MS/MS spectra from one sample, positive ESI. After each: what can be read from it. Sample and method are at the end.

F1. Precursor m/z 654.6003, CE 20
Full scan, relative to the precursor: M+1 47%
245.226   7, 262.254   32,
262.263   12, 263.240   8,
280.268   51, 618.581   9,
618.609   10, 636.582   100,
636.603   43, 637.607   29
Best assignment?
Ion formula probably C40H80NO5+. RT 311 s.

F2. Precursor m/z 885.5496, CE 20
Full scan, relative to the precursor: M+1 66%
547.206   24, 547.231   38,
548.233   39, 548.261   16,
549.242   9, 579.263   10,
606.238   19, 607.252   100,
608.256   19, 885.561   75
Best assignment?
Ion C55H73N4O6+, likely [M+H]+ of C55H72N4O6; structure open. A better scan would help confirm this. (p = 0.84). RT 312 s.
Ranked candidates for C55H72N4O6 [M+H]+: C=CC1=C(C)C2=NC1=CC1=NC(=C(CC)C1=CO)C=c1[nH]c3c(c1C)C(=O)C(C(=O)OC)C=3C1=NC(=C2)C(C)C1CCC(=O)OCC=C(C)CCCC(C)CCCC(C)CCCC(C)C 0.30; C=CC1=C(C)C2=NC1=CC1=NC(=CC3=NC4=C(C5=NC(=C2)C(C)C5CCC(=O)OCC=C(C)CCCC(C)CCCC(C)CCCC(C)C)C(O)(C(=O)OC)C(=O)C4=C3C)C(CC)=C1C 0.06; C=CC1=C2C=C3N=C(C=c4[nH]c5c(c4C)C(=O)C(C(=O)OC)C=5C4=NC(=CC(=N2)C1=CO)C(C)C4CCC(=O)OCC=C(C)CCCC(C)CCCC(C)CCCC(C)C)C(CC)=C3C 0.03; none of these 0.61
Fragment ions: 885.561 = C55H73N4O6+ precursor; 607.252 = C35H35N4O6+; 579.263 = C34H35N4O5+; 549.242 = C34H33N2O5+; 548.261 = C30H36N4O6+•; 548.233 = C34H32N2O5+•; 547.231 = C33H31N4O4+

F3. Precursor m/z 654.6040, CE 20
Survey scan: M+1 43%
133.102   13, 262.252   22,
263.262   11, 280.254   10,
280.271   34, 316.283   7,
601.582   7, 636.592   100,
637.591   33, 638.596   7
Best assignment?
Ion formula probably C40H80NO5+. (p = 0.61). RT 312 s.
Fragment ions: 636.592 = C40H78NO4+; 316.283 = C18H38NO3+; 262.252 = C18H32N+; 133.102 = C10H13+

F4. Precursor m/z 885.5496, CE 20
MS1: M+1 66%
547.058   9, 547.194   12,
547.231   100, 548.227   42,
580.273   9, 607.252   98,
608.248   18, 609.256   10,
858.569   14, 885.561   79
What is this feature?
Tentatively Pheophytin-b, C=Cc1c(C)c2cc3nc(c4c5[nH]c(cc6nc(cc1[nH]2)C(C=O)=C6CC)c(C)c5C(=O)C4C(=O)OC)C(CCC(=O)OCC=C(C)CCCC(C)CCCC(C)CCCC(C)C)C3C or a related isomer (C55H72N4O6, [M+H]+). A better scan would help confirm this. (p = 0.51). RT 312 s.
Ranked candidates for C55H72N4O6 [M+H]+: Pheophytin-b, C=Cc1c(C)c2cc3nc(c4c5[nH]c(cc6nc(cc1[nH]2)C(C=O)=C6CC)c(C)c5C(=O)C4C(=O)OC)C(CCC(=O)OCC=C(C)CCCC(C)CCCC(C)CCCC(C)C)C3C 0.51; C=CC1=C(C)C2=NC1=CC1=NC(=CC3=NC4=C(C5=NC(=C2)C(C)C5CCC(=O)OCC=C(C)CCCC(C)CCCC(C)CCCC(C)C)C(O)(C(=O)OC)C(=O)C4=C3C)C(CC)=C1C 0.03; none of these 0.46
Fragment ions: 885.561 = C55H73N4O6+ precursor; 607.252 = C35H35N4O6+; 548.227 = C34H32N2O5+•; 547.231 = C33H31N4O4+; 547.194 = C32H27N4O5+

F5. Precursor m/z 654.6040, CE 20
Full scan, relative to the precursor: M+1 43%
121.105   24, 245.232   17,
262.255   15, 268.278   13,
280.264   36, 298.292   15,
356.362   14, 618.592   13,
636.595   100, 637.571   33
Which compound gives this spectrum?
Ion formula probably C40H80NO5+. A better scan would help confirm this. RT 312 s.

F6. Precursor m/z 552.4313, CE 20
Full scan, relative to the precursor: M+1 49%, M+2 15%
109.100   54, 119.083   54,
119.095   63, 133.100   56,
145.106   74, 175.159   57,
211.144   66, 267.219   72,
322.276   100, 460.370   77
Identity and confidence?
No confident match or formula. RT 318 s.

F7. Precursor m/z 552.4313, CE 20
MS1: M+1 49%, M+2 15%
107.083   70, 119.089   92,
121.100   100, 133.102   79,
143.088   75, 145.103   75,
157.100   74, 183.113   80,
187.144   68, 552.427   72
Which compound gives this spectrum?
Small ions: 133.102 C10H13+. RT 319 s.

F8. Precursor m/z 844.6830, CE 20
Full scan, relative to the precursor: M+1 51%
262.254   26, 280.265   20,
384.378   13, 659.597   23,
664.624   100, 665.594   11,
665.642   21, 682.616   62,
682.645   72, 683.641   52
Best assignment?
Ion C48H94NO10+, likely [M+H]+ of C48H93NO10; structure open. (p = 0.88). RT 320 s.
Fragment ions: 682.616 = C45H80NO3+; 665.642 = C43H85O4+; 664.624 = C42H82NO4+; 280.265 = C18H34NO+; 262.254 = C18H32N+

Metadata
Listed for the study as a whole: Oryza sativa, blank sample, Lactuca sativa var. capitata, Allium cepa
Instrument: Waters Xevo G2 Q-Tof
Sample: organism: Lactuca sativa var. capitata; tissue: leaf, stem; growth med: soil (promix and vermiculite); cultivar: Gokuwase cisco
Title: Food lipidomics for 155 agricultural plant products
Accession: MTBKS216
